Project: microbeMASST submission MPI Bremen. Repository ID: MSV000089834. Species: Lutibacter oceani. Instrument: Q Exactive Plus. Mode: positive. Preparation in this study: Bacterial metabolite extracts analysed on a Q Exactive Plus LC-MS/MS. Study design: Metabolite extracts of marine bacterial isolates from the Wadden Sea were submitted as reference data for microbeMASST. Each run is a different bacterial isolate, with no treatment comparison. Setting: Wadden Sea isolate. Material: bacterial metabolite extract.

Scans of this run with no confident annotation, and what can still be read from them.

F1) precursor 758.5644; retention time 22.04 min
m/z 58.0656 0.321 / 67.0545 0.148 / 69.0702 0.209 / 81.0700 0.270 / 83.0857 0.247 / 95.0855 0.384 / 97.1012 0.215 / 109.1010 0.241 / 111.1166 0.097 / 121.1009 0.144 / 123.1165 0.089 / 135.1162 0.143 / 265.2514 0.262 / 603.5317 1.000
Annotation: Ion C42H81NO8P+, likely [M+H]+ of C42H80NO8P; structure open. Likely class: Glycerophospholipids.
Possible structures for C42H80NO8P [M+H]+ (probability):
- CCCCCCCCC=CCCCCCCCC(=O)OCC(COP(=O)(O)OCCNC)OC(=O)CCCCCCCC=CCCCCCCCC: 30%
- CCCCCCCCC=CCCCCCCCC(=O)OCC(COP(=O)(O)OCCCN)OC(=O)CCCCCCCC=CCCCCCCCC: 3%
- other: 67%
Annotated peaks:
- 603.5317 C39H71O4+
- 265.2514 C18H33O+
- 135.1162 C10H15+
- 123.1165 C9H15+
- 121.1009 C9H13+
- 111.1166 C8H15+
- 109.1010 C8H13+
- 97.1012 C7H13+
- 95.0855 C7H11+
- 83.0857 C6H11+
- 81.0700 C6H9+
- 69.0702 C5H9+
- 67.0545 C5H7+
- 58.0656 C3H8N+

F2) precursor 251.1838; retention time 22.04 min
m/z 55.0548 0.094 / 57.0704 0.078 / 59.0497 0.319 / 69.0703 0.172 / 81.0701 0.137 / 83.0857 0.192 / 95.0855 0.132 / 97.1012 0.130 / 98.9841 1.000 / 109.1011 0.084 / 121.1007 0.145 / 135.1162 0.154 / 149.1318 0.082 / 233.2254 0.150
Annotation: Ion C12H27O5+, likely [M+H]+ of C12H26O5; structure open.
Annotated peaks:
- 149.1318 C11H17+
- 135.1162 C10H15+
- 121.1007 C9H13+
- 109.1011 C8H13+
- 97.1012 C7H13+
- 95.0855 C7H11+
- 83.0857 C6H11+
- 81.0701 C6H9+
- 69.0703 C5H9+
- 59.0497 C3H7O+
- 57.0704 C4H9+
- 55.0548 C4H7+

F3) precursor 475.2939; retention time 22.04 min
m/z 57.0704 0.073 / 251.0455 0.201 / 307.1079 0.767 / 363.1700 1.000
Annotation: Tentatively bis(2,4-ditert-butylphenyl) hydrogen phosphate, CC(C)(C)c1ccc(OP(=O)(O)Oc2ccc(C(C)(C)C)cc2C(C)(C)C)c(C(C)(C)C)c1 (C28H43O4P, [M+H]+). Likely class: Organic phosphoric acids and derivatives.
Possible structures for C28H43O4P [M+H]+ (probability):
- bis(2,4-ditert-butylphenyl) hydrogen phosphate, CC(C)(C)c1ccc(OP(=O)(O)Oc2ccc(C(C)(C)C)cc2C(C)(C)C)c(C(C)(C)C)c1: 58%
- other: 42%
Annotated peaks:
- 363.1700 C20H28O4P+
- 307.1079 C16H20O4P+
- 251.0455 C12H12O4P+
- 57.0704 C4H9+

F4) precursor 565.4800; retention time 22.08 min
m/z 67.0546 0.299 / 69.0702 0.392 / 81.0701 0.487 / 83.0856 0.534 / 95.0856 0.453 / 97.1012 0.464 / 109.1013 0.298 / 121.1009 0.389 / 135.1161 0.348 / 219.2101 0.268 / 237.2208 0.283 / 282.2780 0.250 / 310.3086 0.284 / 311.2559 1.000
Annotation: Ion formula C35H65O5+; adduct and structure open. Likely class: Glycerolipids.
Annotated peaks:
- 237.2208 C16H29O+
- 219.2101 C16H27+
- 135.1161 C10H15+
- 121.1009 C9H13+
- 109.1013 C8H13+
- 97.1012 C7H13+
- 95.0856 C7H11+
- 83.0856 C6H11+
- 81.0701 C6H9+
- 69.0702 C5H9+
- 67.0546 C5H7+

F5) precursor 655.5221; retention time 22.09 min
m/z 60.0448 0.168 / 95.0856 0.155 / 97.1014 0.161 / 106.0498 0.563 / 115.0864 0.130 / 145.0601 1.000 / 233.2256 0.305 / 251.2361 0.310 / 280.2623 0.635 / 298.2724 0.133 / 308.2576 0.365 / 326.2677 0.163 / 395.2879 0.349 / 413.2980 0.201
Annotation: Ion C37H71N2O7+, likely [M+H]+ of C37H70N2O7; structure open.
Possible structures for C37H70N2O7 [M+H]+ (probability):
- CC(C)CCCCCCCCCCCC(=O)OC(CCCCCCCCCCCC(C)C)CC(=O)NCC(=O)NC(CO)C(=O)O: 30%
- NAGlySer 15:0/17:0, CCCCCCCCCCCCCCC(=O)OC(CCCCCCCC)CCCCCCCC(=O)NCC(=O)NC(CO)C(=O)O: 3%
- other: 67%
Annotated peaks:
- 326.2677 C19H36NO3+
- 308.2576 C19H34NO2+
- 298.2724 C18H36NO2+
- 280.2623 C18H34NO+
- 251.2361 C17H31O+
- 233.2256 C17H29+
- 145.0601 C5H9N2O3+
- 115.0864 C5H11N2O+
- 106.0498 C3H8NO3+
- 97.1014 C7H13+
- 95.0856 C7H11+
- 60.0448 C2H6NO+

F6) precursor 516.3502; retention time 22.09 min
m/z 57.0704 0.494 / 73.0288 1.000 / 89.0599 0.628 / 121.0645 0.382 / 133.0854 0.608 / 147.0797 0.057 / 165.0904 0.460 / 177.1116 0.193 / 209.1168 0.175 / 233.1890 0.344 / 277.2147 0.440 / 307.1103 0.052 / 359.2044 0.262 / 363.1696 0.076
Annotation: Ion C27H50NO8+, likely [M+NH4]+ of C27H46O8; structure open.
Possible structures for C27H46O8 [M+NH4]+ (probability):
- CC(C)(C)CC(C)(C)c1ccc(OCCOCCOCCOCCOCCOCCOC=O)cc1 (in silico): 16%
- other: 84%
Annotated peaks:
- 359.2044 C18H31O7+
- 277.2147 C18H29O2+
- 233.1890 C16H25O+
- 209.1168 C12H17O3+
- 165.0904 C10H13O2+
- 147.0797 C10H11O+
- 121.0645 C8H9O+
- 73.0288 C3H5O2+
- 57.0704 C4H9+

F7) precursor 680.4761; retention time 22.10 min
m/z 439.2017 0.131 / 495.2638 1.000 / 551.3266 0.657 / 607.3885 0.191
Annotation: Tentatively Tris(2,4-di-tert-butylphenyl)phosphate, CC(C)(C)c1ccc(OP(=O)(Oc2ccc(C(C)(C)C)cc2C(C)(C)C)Oc2ccc(C(C)(C)C)cc2C(C)(C)C)c(C(C)(C)C)c1 (C42H63O4P, [M+NH4]+). Likely class: Organic phosphoric acids and derivatives.
Possible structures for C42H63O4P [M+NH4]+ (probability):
- Tris(2,4-di-tert-butylphenyl)phosphate, CC(C)(C)c1ccc(OP(=O)(Oc2ccc(C(C)(C)C)cc2C(C)(C)C)Oc2ccc(C(C)(C)C)cc2C(C)(C)C)c(C(C)(C)C)c1: 64%
- other: 36%
Annotated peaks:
- 607.3885 C38H56O4P+ loss of C4H11N
- 551.3266 C34H48O4P+
- 495.2638 C30H40O4P+
- 439.2017 C26H32O4P+

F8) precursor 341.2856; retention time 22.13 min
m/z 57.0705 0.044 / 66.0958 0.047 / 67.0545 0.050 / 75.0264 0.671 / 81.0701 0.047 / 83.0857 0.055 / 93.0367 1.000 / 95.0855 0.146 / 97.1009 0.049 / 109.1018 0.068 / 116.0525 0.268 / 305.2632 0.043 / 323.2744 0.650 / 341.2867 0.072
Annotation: Low-mass fragments fit 95.0855 C7H11+, 83.0857 C6H11+, 67.0545 C5H7+.
